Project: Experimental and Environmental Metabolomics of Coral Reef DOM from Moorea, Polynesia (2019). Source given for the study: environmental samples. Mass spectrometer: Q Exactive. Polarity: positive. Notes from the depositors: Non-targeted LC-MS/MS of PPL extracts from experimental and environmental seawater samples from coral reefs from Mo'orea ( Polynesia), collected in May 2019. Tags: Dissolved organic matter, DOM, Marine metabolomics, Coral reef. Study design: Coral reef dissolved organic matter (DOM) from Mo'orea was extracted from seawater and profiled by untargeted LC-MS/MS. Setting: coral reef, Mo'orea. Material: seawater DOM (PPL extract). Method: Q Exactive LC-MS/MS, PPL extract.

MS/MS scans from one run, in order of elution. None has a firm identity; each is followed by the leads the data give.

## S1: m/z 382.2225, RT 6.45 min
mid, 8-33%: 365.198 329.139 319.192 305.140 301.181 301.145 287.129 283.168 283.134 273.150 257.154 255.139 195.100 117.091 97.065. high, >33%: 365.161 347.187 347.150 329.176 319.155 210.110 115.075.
Tentative composition C20H32NO6+.

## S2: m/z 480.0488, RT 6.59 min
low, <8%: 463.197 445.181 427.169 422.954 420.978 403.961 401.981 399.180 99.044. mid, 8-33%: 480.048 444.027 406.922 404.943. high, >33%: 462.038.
Precursor loses H2O to 462.038, 2 H2O to 444.027. Formula candidates: C23H15NO9P+ 0.10. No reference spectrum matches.

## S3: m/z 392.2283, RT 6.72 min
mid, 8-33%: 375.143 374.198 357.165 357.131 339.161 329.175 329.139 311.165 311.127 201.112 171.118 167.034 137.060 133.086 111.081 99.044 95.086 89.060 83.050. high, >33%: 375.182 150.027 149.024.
Likely formula C18H30O8 ([M+NH4]+, ion C18H34NO8+).
